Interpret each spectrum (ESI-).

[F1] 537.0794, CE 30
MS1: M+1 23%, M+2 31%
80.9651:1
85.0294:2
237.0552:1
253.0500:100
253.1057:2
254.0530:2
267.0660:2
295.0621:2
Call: [M+Cl]- of C24H22O12; a weak lead is Malonyldaidzin, O=C(O)CC(=O)OCC1OC(Oc2ccc3c(=O)c(-c4ccc(O)cc4)coc3c2)C(O)C(O)C1O or something close to it. Eluted at 3.7 min.
Fragment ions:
253.0500 = C15H9O4-
Candidates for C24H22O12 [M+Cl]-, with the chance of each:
24% Malonyldaidzin, O=C(O)CC(=O)OCC1OC(Oc2ccc3c(=O)c(-c4ccc(O)cc4)coc3c2)C(O)C(O)C1O
4% O=C(O)CC(=O)OCC1OC(Oc2cc(O)c3c(=O)cc(-c4ccccc4)oc3c2)C(O)C(O)C1O
72% not listed

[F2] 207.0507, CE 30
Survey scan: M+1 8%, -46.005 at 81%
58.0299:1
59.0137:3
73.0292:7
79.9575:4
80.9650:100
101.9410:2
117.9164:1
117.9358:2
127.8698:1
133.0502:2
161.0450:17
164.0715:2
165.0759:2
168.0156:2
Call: Composition C7H11O7-; not identified further. A better scan would help confirm this. Some main peaks are unassigned, so the spectrum may be mixed. Eluted at 3.7 min.

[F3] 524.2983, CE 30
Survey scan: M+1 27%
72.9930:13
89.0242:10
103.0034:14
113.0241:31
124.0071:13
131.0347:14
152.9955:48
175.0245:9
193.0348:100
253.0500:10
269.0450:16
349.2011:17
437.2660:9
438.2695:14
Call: Composition C24H47NO9P-; not identified further. Likely class: Glycerophospholipids. Eluted at 3.7 min.
Fragment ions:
437.2660 = C21H42O7P- (loss of C3H5NO2)
175.0245 = C6H7O6-
152.9955 = C3H6O5P-
131.0347 = C5H7O4-
113.0241 = C5H5O3-
103.0034 = C3H3O4-
89.0242 = C3H5O3-
72.9930 = C2HO3-

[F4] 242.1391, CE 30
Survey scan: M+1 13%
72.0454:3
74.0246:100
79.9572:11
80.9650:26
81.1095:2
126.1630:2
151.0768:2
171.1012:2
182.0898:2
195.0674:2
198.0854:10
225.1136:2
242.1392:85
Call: Best ion formula, uncertain: C12H20NO4-. A better scan would help confirm this. Eluted at 3.7 min.
Fragment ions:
242.1392 = C12H20NO4- precursor
74.0246 = C2H4NO2-

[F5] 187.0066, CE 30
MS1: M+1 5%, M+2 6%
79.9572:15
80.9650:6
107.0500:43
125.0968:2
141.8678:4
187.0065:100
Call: [M-H]- of C7H8O4S, probably p-Cresol sulfate, Cc1ccc(OS(=O)(=O)O)cc1. Likely class: Organic sulfuric acids and derivatives. Eluted at 3.7 min.
Fragment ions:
187.0065 = C7H7O4S- precursor
107.0500 = C7H7O- from *Oc1ccc(C)cc1
80.9650 = HO3S-
Candidates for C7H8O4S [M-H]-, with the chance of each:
73% p-Cresol sulfate, Cc1ccc(OS(=O)(=O)O)cc1
5% o-cresol sulfate, Cc1ccccc1OS(=O)(=O)O
22% not listed

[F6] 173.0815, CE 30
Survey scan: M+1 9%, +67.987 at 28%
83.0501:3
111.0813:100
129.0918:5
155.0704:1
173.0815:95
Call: [M-H]- of C8H14O4, probably Suberic acid, O=C(O)CCCCCCC(=O)O. Likely class: Fatty Acyls. Eluted at 3.7 min.
Fragment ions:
173.0815 = C8H13O4- precursor
129.0918 = C7H13O2- (loss of CO2)
111.0813 = C7H11O- (loss of CH2O3)
Candidates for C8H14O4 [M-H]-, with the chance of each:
81% Suberic acid, O=C(O)CCCCCCC(=O)O
19% not listed

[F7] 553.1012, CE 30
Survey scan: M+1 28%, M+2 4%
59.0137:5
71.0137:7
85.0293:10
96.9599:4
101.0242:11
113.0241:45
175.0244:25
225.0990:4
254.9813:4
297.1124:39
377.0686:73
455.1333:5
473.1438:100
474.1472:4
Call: Best ion formula, uncertain: C24H25O13S-. Eluted at 3.7 min.
Fragment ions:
473.1438 = C24H25O10- (loss of SO3)
455.1333 = C24H23O9- (loss of H2O4S)
377.0686 = C18H17O7S-
297.1124 = C18H17O4-
254.9813 = C6H7O9S-
175.0244 = C6H7O6-
113.0241 = C5H5O3-
101.0242 = C4H5O3-
96.9599 = HO4S-
85.0293 = C4H5O2-
71.0137 = C3H3O2-
59.0137 = C2H3O2-

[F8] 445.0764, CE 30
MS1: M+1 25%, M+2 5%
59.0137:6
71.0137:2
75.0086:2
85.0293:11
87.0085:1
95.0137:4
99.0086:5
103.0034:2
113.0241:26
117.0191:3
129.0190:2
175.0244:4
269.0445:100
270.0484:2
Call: [M-H]- of C21H18O11; probably apigenin-7-O-glucuronide, O=C(O)C1OC(Oc2cc(O)c3c(=O)cc(-c4ccc(O)cc4)oc3c2)C(O)C(O)C1O or a near isomer. Likely class: Flavonoids. Eluted at 3.7 min.
Fragment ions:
269.0445 = C15H9O5-
113.0241 = C5H5O3-
99.0086 = C4H3O3-
85.0293 = C4H5O2-
59.0137 = C2H3O2-
Candidates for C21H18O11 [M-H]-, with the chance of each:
20% 5,7,2'-Trihydroxyflavone 7-glucuronide, O=C(O)C1OC(Oc2cc(O)c3c(=O)cc(-c4ccccc4O)oc3c2)C(O)C(O)C1O
13% apigenin-7-O-glucuronide, O=C(O)C1OC(Oc2cc(O)c3c(=O)cc(-c4ccc(O)cc4)oc3c2)C(O)C(O)C1O
3% O=C(O)C1OC(Oc2cc(O)c3c(=O)c(-c4ccc(O)cc4)coc3c2)C(O)C(O)C1O
64% not listed

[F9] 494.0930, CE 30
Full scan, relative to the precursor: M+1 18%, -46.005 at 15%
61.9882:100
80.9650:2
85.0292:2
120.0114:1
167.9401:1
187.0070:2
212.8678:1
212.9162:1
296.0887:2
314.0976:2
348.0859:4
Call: Formula candidates: C22H24NO8S2-, score 0.18. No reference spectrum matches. Eluted at 3.7 min.

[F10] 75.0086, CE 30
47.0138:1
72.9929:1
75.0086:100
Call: Composition C2H3O3-; not identified further. A better scan would help confirm this. Eluted at 3.8 min.

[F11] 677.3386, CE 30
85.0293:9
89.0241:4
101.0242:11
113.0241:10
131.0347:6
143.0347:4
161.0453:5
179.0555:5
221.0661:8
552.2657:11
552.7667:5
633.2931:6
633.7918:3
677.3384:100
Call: Formula: undetermined. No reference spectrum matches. The spectrum may be mixed. Eluted at 3.8 min.

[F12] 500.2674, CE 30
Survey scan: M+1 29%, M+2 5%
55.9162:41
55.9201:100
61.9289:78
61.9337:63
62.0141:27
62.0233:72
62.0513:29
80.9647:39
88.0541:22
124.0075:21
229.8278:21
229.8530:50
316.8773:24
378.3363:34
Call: Best ion formula, uncertain: C25H42NO7S-. A better scan would help confirm this. Some main peaks are unassigned, so the spectrum may be mixed. Eluted at 3.8 min.

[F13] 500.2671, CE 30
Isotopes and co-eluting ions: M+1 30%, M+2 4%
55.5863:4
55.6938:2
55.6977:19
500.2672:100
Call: Best ion formula, uncertain: C25H42NO7S-. A better scan would help confirm this. Eluted at 3.8 min.

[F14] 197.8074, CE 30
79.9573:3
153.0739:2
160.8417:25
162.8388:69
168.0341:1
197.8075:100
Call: Likely inorganic or metal-containing ion. A better scan would help confirm this. Eluted at 3.8 min.

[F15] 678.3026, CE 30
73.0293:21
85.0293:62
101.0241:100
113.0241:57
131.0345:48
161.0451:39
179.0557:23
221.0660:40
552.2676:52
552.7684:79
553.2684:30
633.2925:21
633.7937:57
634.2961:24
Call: Formula: undetermined. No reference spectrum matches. The spectrum may be mixed. Eluted at 3.8 min.

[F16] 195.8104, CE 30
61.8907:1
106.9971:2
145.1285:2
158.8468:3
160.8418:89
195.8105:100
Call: Likely inorganic or metal-containing ion. Eluted at 3.8 min.

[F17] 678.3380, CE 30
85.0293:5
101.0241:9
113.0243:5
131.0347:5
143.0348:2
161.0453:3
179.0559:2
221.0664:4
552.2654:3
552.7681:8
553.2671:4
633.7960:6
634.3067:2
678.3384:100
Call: Formula: undetermined. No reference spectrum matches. The spectrum may be mixed. Eluted at 3.8 min.

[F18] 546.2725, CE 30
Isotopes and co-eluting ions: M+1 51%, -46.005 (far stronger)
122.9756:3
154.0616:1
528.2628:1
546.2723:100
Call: Best ion formula, uncertain: C26H44NO9S-. Another ion of the same compound would help confirm this. Eluted at 3.8 min.
Fragment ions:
546.2723 = C26H44NO9S- precursor
528.2628 = C26H42NO8S- (loss of H2O)
122.9756 = C2H3O4S-

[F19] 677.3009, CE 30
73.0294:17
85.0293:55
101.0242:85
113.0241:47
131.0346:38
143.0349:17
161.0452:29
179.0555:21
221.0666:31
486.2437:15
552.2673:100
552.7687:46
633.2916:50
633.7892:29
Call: Likely multiply charged ion. Another ion of the same compound would help confirm this. The spectrum may be mixed. Eluted at 3.8 min.

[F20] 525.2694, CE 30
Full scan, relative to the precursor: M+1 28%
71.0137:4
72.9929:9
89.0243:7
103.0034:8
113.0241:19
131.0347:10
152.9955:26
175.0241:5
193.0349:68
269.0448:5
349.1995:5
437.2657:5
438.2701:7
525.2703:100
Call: Best ion formula, uncertain: C27H41O10-. Another ion of the same compound would help confirm this. Eluted at 3.8 min.
Fragment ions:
525.2703 = C27H41O10- precursor
269.0448 = C15H9O5-
193.0349 = C6H9O7-
175.0241 = C6H7O6-
131.0347 = C5H7O4-
113.0241 = C5H5O3-
103.0034 = C3H3O4-
89.0243 = C3H5O3-
72.9929 = C2HO3-
71.0137 = C3H3O2-

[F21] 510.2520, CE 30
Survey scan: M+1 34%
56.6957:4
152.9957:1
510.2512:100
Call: Best ion formula, uncertain: C26H40NO7S-. Another ion of the same compound would help confirm this. Eluted at 3.8 min.

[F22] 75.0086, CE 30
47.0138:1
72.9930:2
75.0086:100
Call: Composition C2H3O3-; not identified further. A better scan would help confirm this. Eluted at 3.8 min.

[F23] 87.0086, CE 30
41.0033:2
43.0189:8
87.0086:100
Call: Composition C3H3O3-; not identified further. Eluted at 3.9 min.
Fragment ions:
87.0086 = C3H3O3- precursor
43.0189 = C2H3O- (loss of CO2)
41.0033 = C2HO- (loss of CH2O2)

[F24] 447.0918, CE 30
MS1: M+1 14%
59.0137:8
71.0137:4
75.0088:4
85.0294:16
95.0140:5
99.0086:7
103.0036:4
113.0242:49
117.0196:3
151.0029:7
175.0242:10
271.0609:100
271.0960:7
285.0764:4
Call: [M-H]- of C21H20O11; a weak lead is O=C1CC(c2ccc(O)cc2)Oc2cc(OC3OC(C(=O)O)C(O)C(O)C3O)cc(O)c21 or something close to it. Likely class: Flavonoids. Eluted at 3.9 min.
Fragment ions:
285.0764 = C16H13O5-
271.0609 = C15H11O5-
175.0242 = C6H7O6-
113.0242 = C5H5O3-
103.0036 = C3H3O4-
99.0086 = C4H3O3-
95.0140 = C5H3O2-
85.0294 = C4H5O2-
75.0088 = C2H3O3-
59.0137 = C2H3O2-
Candidates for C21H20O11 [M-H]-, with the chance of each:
53% O=C1CC(c2ccc(O)cc2)Oc2cc(OC3OC(C(=O)O)C(O)C(O)C3O)cc(O)c21
15% Naringenin 4'-O-glucuronide, O=C1CC(c2ccc(OC3OC(C(=O)O)C(O)C(O)C3O)cc2)Oc2cc(O)cc(O)c21
32% not listed

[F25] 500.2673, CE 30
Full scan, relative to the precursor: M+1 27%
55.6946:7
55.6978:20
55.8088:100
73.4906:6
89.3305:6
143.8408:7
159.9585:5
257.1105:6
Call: Best ion formula, uncertain: C25H42NO7S-. A better scan would help confirm this. Some main peaks are unassigned, so the spectrum may be mixed. Eluted at 3.9 min.

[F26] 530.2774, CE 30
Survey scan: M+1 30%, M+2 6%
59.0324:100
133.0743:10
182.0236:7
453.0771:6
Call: Best ion formula, uncertain: C26H44NO8S-. A better scan would help confirm this. Some main peaks are unassigned, so the spectrum may be mixed. Eluted at 3.9 min.

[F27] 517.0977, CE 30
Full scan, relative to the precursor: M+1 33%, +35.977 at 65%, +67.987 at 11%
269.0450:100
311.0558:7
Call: [M-H]- of C24H22O13; probably O=C(O)CC(=O)OCC1OC(Oc2cc(O)c3c(=O)cc(-c4ccc(O)cc4)oc3c2)C(O)C(O)C1O or a near isomer. Eluted at 3.9 min.
Fragment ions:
311.0558 = C17H11O6-
269.0450 = C15H9O5-

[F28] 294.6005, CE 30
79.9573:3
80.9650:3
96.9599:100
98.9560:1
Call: Likely multiply charged ion. Another ion of the same compound would help confirm this. Eluted at 3.9 min.

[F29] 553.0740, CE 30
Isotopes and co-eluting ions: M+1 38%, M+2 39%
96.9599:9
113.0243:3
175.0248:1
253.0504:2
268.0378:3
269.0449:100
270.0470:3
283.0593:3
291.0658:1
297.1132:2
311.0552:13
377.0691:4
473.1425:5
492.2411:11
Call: [M+Cl]- of C24H22O13; a weak lead is Malonylgenistin, O=C(O)CC(=O)OCC1OC(Oc2cc(O)c3c(=O)c(-c4ccc(O)cc4)coc3c2)C(O)C(O)C1O or something close to it. Likely class: Isoflavonoids. Eluted at 3.9 min.
Fragment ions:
311.0552 = C17H11O6-
269.0449 = C15H9O5-
Candidates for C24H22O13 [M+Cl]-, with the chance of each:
25% Malonylgenistin, O=C(O)CC(=O)OCC1OC(Oc2cc(O)c3c(=O)c(-c4ccc(O)cc4)coc3c2)C(O)C(O)C1O
3% O=C(O)CC(=O)OCC1OC(Oc2ccc(-c3coc4cc(O)cc(O)c4c3=O)cc2)C(O)C(O)C1O
72% not listed

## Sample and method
Organism: Mus musculus
Instrument: Thermo Orbitrap Exploris 120
Run details: extract: 80% methanol-water; dose: 24 mg/kg; treatment: sodium fluoride (gavage); time: 8 weeks; strain: C57BL/6J; material: ileal contents
Project: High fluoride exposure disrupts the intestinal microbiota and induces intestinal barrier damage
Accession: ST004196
